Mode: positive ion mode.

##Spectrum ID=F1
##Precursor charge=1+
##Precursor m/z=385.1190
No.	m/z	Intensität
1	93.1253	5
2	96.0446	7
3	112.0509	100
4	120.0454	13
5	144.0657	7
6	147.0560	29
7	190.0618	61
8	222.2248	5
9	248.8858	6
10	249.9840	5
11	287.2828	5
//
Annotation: By mass alone: 144.0657 C6H10NO3+. Tentative formulas, best first: C23H17N2O4+ (74% of fragment height). Eluted at 184 s.

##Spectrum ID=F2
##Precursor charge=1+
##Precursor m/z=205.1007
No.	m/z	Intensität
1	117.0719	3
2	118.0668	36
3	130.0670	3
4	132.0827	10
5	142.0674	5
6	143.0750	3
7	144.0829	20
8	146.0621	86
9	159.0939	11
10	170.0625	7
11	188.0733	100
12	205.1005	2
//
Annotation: Neutral losses: NH3 to 188.0733, CH2O2 to 159.0939. Eluted at 190 s.

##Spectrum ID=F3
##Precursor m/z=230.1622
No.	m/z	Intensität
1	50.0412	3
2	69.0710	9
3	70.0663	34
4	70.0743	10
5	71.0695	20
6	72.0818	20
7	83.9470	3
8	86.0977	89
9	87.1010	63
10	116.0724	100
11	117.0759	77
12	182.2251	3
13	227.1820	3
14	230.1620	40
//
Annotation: By mass alone: 72.0818 C4H10N+, 70.0663 C4H8N+, 69.0710 C5H9+. Eluted at 193 s.

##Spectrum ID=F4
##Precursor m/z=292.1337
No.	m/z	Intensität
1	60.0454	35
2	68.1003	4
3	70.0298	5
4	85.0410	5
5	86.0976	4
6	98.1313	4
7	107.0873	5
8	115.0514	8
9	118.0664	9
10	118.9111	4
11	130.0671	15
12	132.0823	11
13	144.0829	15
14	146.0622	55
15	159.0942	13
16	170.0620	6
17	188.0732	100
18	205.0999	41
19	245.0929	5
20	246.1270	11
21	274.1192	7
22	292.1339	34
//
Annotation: Neutral losses: CH2O2 to 246.1270. By mass alone: 60.0454 C2H6NO+. Eluted at 206 s.

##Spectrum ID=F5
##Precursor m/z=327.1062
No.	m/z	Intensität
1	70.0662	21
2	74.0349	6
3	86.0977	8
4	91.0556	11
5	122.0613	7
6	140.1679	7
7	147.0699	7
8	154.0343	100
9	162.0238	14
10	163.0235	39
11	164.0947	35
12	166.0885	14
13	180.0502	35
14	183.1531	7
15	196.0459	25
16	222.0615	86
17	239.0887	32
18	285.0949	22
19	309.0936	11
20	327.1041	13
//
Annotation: Neutral losses: C2H2O to 285.0949. By mass alone: 122.0613 C7H8NO+, 70.0662 C4H8N+. Eluted at 214 s.

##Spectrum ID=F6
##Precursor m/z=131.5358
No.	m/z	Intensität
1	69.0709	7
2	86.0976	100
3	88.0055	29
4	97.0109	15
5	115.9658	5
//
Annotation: No confident match or formula. Eluted at 225 s.

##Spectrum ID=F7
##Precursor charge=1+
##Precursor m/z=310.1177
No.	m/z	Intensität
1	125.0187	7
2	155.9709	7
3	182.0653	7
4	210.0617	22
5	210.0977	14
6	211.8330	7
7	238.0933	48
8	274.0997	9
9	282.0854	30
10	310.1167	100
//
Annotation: Neutral losses: C2H4 to 282.0854. Tentative formulas, best first: C15H18F2N3S+ (84% of fragment height). The first would be C15H17F2N3S as [M+H]+. If C15H18F2N3S+: fragment formulas: 282.0854 C13H14F2N3S+, 125.0187 C7H3F2+. Eluted at 234 s.

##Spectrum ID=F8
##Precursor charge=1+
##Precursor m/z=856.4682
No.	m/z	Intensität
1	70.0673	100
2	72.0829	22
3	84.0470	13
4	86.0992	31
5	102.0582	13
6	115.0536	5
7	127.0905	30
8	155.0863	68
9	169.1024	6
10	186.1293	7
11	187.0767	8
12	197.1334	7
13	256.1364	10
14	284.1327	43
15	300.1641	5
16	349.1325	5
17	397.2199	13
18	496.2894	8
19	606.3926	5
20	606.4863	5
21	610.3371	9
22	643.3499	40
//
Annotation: By mass alone: 169.1024 C13H13+, 155.0863 C12H11+. Eluted at 236 s.

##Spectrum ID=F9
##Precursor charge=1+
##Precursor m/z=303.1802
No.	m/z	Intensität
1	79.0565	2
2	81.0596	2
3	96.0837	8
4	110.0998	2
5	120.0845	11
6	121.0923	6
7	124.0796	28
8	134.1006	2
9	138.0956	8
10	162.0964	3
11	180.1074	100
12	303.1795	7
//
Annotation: Ion formula probably C15H27O6+. This scan alone may not settle the call. Much of the strong signal is not assigned to this ion. Eluted at 272 s.

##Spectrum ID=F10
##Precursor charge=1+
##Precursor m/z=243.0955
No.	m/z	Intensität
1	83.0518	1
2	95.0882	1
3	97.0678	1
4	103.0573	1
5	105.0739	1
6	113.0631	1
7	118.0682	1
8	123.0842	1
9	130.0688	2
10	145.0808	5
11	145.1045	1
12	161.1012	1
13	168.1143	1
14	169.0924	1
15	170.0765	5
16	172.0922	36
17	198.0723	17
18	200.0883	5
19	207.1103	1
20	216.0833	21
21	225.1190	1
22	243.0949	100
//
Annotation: Neutral losses: HCN to 216.0833, HNCO to 200.0883. Eluted at 276 s.

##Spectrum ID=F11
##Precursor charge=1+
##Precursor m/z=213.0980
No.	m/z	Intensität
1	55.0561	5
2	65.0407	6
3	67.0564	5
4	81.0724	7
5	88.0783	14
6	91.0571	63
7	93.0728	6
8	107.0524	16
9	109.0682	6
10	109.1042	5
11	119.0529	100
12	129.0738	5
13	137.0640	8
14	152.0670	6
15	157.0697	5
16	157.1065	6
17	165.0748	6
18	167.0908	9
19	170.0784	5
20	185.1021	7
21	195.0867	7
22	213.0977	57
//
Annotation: Ion formula probably C8H13N4O3+. The call may need more than this one scan. Much of the strong signal is not assigned to this ion. Eluted at 292 s.

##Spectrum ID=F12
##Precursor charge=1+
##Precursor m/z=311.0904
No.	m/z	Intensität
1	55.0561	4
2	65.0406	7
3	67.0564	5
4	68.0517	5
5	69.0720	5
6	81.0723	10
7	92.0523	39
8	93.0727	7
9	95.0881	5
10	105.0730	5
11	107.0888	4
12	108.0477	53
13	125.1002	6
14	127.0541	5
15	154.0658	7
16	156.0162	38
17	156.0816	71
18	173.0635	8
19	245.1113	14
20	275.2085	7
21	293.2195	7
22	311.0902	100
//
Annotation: By mass alone: 156.0816 C11H10N+, 127.0541 C10H7+. Eluted at 298 s.

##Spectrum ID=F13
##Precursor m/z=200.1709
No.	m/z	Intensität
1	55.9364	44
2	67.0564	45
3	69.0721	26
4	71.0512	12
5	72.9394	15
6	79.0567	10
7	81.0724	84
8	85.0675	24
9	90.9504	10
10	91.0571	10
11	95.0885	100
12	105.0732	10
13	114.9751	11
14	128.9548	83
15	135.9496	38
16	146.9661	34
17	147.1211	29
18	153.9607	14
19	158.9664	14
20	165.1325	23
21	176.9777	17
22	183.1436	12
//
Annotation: Neutral losses: NH3 to 183.1436, H2O + NH3 to 165.1325. Eluted at 315 s.

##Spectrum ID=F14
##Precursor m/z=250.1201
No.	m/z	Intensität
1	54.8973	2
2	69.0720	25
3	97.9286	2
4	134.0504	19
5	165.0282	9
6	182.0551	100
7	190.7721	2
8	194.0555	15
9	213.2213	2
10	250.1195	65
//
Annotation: Tentative formulas, best first: C12H16N3O3+ (43% of fragment height). Eluted at 334 s.

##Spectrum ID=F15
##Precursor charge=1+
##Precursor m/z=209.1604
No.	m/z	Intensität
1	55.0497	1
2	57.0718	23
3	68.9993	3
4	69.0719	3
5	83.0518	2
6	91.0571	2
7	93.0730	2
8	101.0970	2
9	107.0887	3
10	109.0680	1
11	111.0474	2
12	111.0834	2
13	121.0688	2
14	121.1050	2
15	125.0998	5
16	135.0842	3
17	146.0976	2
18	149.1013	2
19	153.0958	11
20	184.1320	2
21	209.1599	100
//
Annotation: No annotation. Eluted at 337 s.

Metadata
Organism or sample type: Mus musculus
Acquired on: Q Exactive
Data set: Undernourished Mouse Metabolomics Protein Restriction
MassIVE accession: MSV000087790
